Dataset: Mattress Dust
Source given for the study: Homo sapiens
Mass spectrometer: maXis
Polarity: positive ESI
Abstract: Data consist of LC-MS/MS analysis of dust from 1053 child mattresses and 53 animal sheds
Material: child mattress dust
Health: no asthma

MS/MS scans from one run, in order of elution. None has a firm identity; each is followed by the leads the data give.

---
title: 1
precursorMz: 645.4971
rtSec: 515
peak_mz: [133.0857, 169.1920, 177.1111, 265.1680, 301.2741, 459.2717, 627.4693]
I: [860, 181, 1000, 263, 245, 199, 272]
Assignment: Tentative formulas, best first: C35H70N2O6P+, score 0.11.

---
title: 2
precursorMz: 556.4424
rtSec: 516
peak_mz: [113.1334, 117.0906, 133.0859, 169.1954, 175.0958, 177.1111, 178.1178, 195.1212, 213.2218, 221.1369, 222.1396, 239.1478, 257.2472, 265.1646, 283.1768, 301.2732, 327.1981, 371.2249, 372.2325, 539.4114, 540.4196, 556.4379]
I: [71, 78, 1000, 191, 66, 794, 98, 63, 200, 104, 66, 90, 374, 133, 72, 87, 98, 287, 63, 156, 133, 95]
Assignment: Tentatively Octaethylene glycol monododecyl ether, CCCCCCCCCCCCOCCOCCOCCOCCOCCOCCOCCOCCO or a related isomer (C28H58O9, [M+NH4]+). Class: Organooxygen compounds.
Chance of each structure for C28H58O9 [M+NH4]+: Octaethylene glycol monododecyl ether, CCCCCCCCCCCCOCCOCCOCCOCCOCCOCCOCCOCCO (60%) | not listed (40%)
Assigned peaks: 113.1334 C8H17+ | 117.0906 C6H13O2+ | 133.0859 C6H13O3+ | 169.1954 C12H25+ | 175.0958 C8H15O4+ | 195.1212 C8H19O5+ | 213.2218 C14H29O+ | 221.1369 C10H21O5+ | 239.1478 C10H23O6+ | 257.2472 C16H33O2+ | 265.1646 C12H25O6+ | 283.1768 C12H27O7+ | 301.2732 C18H37O3+ | 327.1981 C14H31O8+ | 371.2249 C16H35O9+ | 539.4114 C28H59O9+ (loss of NH3) | 556.4379 C28H62NO9+ (precursor)

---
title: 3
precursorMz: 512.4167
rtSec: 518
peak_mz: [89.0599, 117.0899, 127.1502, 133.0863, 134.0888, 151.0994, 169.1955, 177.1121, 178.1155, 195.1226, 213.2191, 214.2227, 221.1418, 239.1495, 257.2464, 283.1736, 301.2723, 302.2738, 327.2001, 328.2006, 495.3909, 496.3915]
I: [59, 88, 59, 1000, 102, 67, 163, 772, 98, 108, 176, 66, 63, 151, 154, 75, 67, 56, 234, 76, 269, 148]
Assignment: Tentatively Dodecylheptaglycol, CCCCCCCCCCCCOCCOCCOCCOCCOCCOCCOCCO or a related isomer (C26H54O8, [M+NH4]+). Class: Organooxygen compounds.
Chance of each structure for C26H54O8 [M+NH4]+: Dodecylheptaglycol, CCCCCCCCCCCCOCCOCCOCCOCCOCCOCCOCCO (64%) | not listed (36%)
Assigned peaks: 89.0599 C4H9O2+ | 117.0899 C6H13O2+ | 133.0863 C6H13O3+ | 169.1955 C12H25+ | 195.1226 C8H19O5+ | 213.2191 C14H29O+ | 239.1495 C10H23O6+ | 257.2464 C16H33O2+ | 283.1736 C12H27O7+ | 327.2001 C14H31O8+ | 495.3909 C26H55O8+ (loss of NH3)

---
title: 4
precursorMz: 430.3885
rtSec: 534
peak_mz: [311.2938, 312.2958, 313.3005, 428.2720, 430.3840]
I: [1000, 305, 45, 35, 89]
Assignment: Tentatively bis(2-hydroxyethyl)-methyl-(2-octadecanoyloxyethyl)azanium, CCCCCCCCCCCCCCCCCC(=O)OCC[N+](C)(CCO)CCO or a related isomer (C25H52NO4, [M]+).
Chance of each structure: bis(2-hydroxyethyl)-methyl-(2-octadecanoyloxyethyl)azanium, CCCCCCCCCCCCCCCCCC(=O)OCC[N+](C)(CCO)CCO as [M]+ (62%) | 2-(2-prop-2-enoxyethoxy)ethyl octadecanoate, C=CCOCCOCCOC(=O)CCCCCCCCCCCCCCCCC as [M+NH4]+ (4%) | 2-[2-[2-(methylamino)ethoxy]ethoxy]ethyl octadecanoate, CCCCCCCCCCCCCCCCCC(=O)OCCOCCOCCNC as [M+H]+ (3%) | not listed (31%)
Assigned peaks: 311.2938 C20H39O2+ | 430.3840 C25H52NO4+ (precursor)

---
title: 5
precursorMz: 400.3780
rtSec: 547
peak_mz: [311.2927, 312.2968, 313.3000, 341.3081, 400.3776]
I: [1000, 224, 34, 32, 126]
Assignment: Tentatively 2-hydroxyethyl-dimethyl-(2-octadecanoyloxyethyl)azanium, CCCCCCCCCCCCCCCCCC(=O)OCC[N+](C)(C)CCO or a related isomer (C24H50NO3, [M]+).
Chance of each structure for C24H50NO3 [M]+: 2-hydroxyethyl-dimethyl-(2-octadecanoyloxyethyl)azanium, CCCCCCCCCCCCCCCCCC(=O)OCC[N+](C)(C)CCO (59%) | not listed (41%)
Assigned peaks: 311.2927 C20H39O2+ (loss of C4H11NO) | 400.3776 C24H50NO3+ (precursor)

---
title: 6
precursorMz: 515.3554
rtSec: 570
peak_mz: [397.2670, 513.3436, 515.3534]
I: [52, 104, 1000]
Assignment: Ion formula probably C26H52NaO8+. This scan alone may not settle the call.

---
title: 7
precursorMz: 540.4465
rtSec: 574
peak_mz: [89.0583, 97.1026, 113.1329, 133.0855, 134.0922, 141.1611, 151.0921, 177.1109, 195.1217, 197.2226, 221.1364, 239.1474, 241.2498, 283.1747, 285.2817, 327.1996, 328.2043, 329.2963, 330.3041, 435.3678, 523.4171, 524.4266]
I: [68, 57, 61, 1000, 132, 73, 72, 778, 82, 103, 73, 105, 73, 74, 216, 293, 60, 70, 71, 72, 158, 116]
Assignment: C28H62NO8+; most likely C28H58O8 as [M+NH4]+. No structure assigned. Class: Organooxygen compounds.
Chance of each structure for C28H58O8 [M+NH4]+: CCCCCCCCCCCCCCOCCOCCOCCOCCOCCOCCOCCO (51%) | CCCCCCCCCCCCC(C)OCCOCCOCCOCCOCCOCCOCCO (in silico) (3%) | not listed (46%)
Assigned peaks: 97.1026 C7H13+ | 113.1329 C8H17+ | 195.1217 C8H19O5+ | 239.1474 C10H23O6+ | 241.2498 C16H33O+ | 283.1747 C12H27O7+ | 285.2817 C18H37O2+ | 327.1996 C14H31O8+ | 435.3678 C24H51O6+ | 523.4171 C28H59O8+ (loss of NH3)

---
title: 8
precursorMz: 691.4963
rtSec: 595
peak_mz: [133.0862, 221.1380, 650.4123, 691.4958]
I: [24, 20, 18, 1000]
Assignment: C35H72NaO11+; most likely C35H72O11 as [M+Na]+. No structure assigned. Another ion of the same compound would help confirm this.
Assigned peaks: 133.0862 C6H13O3+ | 221.1380 C10H21O5+ | 691.4958 C35H72NaO11+ (precursor)

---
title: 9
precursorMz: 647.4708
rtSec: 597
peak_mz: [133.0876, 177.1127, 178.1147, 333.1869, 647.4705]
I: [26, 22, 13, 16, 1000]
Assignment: C33H68NaO10+; most likely C33H68O10 as [M+Na]+. No structure assigned. This scan alone may not settle the call.
Chance of each structure for C33H68O10 [M+Na]+: CCCCCCCCCCCCCCCOCCOCCOCCOCCOCCOCCOCCOCCOCCO (17%) | CCCCCCCCCCCCOCC(C)OCC(C)OCC(C)OCCOCCOCCOCCOCCOCCO (7%) | CCCCCCCCCCCCCOCCOCCOCCOCCOCCOCCOCCOCCOCCOCC (6%) | not listed (70%)
Assigned peaks: 133.0876 C6H13O3+ | 647.4705 C33H68NaO10+ (precursor)

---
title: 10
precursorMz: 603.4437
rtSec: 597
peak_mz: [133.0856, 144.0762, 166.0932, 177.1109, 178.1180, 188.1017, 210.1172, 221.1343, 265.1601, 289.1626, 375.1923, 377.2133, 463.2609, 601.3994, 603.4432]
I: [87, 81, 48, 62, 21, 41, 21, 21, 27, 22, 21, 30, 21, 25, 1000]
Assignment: C31H64NaO9+; most likely C31H64O9 as [M+Na]+. No structure assigned.
Chance of each structure for C31H64O9 [M+Na]+: CCCCCCCCCCCCCCCOCCOCCOCCOCCOCCOCCOCCOCCO (28%) | CCCCCCCCCCCCCOCCOCCOCCOCCOCCOCCOCCOCCOCC (16%) | CCCCCCCCCCCCOCC(C)OCC(C)OCC(C)OCCOCCOCCOCCOCCO (4%) | not listed (52%)
Assigned peaks: 221.1343 C17H17+ | 377.2133 C16H34NaO8+ | 603.4432 C31H64NaO9+ (precursor)

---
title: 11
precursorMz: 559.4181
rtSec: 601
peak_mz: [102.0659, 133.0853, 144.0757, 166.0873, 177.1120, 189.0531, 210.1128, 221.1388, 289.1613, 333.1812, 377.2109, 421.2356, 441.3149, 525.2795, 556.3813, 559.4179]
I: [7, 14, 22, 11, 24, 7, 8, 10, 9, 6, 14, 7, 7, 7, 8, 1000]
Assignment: C29H60NaO8+; most likely C29H60O8 as [M+Na]+. No structure assigned.
Chance of each structure for C29H60O8 [M+Na]+: CCCCCCCCCCCCCOCCOCCOCCOCCOCCOCCOCCOCC (36%) | CCCCCCCCCCCCCCCOCCOCCOCCOCCOCCOCCOCCO (15%) | CCCCCCCCCCCCOCCOCCOCCOCCOCCCCCOCCOCCO (4%) | not listed (45%)
Assigned peaks: 377.2109 C16H34NaO8+ | 441.3149 C23H46NaO6+ | 559.4179 C29H60NaO8+ (precursor)

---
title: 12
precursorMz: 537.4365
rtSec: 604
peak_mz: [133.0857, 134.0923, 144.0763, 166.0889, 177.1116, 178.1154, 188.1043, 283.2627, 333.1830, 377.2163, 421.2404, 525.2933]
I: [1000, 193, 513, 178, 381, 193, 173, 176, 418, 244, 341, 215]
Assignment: C29H61O8+; most likely C29H60O8 as [M+H]+. No structure assigned.
Chance of each structure for C29H60O8 [M+H]+: CCCCCCCCCCCCCCCOCCOCCOCCOCCOCCOCCOCCO (44%) | CCCCCCCCCCCCCOCC(C)OCC(C)OCCOCCOCCOCCOCCO (4%) | not listed (52%)
Assigned peaks: 283.2627 C18H35O2+

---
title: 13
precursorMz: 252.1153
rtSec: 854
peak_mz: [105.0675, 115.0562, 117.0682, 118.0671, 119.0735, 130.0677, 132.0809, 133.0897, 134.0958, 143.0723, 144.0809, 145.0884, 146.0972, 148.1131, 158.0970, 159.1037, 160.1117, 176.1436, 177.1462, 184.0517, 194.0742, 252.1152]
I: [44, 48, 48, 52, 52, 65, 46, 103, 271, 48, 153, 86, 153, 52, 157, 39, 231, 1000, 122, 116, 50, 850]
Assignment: Precursor loses C5H8 to 184.0517. Tentative formulas, best first: C14H19ClNO+, score 0.32; C12H18N3OS+, score 0.27.

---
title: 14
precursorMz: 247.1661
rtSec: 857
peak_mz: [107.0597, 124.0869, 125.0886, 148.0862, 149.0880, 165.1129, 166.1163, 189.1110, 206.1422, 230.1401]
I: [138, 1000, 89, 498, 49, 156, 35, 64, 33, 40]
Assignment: Ion formula probably C12H19N6+.
Assigned peaks: 107.0597 C6H7N2+ | 124.0869 C6H10N3+ | 148.0862 C8H10N3+ (loss of C4H9N3) | 165.1129 C8H13N4+ (loss of C4H6N2) | 230.1401 C12H16N5+ (loss of NH3)
